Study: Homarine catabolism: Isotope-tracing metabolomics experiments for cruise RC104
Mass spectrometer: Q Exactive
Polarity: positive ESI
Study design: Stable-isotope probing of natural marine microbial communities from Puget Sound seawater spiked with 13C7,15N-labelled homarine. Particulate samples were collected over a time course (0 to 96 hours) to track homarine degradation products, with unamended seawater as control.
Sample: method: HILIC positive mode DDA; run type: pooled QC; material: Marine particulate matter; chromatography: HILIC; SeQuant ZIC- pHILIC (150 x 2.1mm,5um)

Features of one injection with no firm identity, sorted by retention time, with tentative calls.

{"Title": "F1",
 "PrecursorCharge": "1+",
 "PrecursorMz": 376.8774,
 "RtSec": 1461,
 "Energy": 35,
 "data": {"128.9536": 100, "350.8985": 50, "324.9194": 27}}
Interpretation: Likely inorganic or metal-containing ion. Confidence 0.80.

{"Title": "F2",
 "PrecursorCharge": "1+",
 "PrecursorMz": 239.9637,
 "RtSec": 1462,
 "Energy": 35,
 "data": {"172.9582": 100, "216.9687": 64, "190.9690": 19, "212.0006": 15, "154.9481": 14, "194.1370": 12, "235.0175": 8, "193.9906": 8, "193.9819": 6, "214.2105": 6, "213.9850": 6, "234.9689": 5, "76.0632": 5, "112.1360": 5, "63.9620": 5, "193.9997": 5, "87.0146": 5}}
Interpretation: Likely inorganic or metal-containing ion. Confidence 0.80.

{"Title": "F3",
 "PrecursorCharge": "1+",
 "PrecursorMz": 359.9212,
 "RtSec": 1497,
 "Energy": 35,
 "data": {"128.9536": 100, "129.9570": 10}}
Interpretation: Likely inorganic or metal-containing ion. Confidence 0.80.

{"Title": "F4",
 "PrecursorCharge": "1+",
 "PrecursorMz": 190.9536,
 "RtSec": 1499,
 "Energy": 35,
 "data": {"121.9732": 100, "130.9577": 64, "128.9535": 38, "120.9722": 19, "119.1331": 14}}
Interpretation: Likely inorganic or metal-containing ion. Confidence 0.80.

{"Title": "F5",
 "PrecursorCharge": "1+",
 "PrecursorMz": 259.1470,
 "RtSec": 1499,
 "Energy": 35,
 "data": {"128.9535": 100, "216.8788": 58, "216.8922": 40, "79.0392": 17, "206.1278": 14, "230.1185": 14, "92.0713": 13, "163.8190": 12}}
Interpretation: Small ions: 92.0713 C3H10NO2+. No formula scored well. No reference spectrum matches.
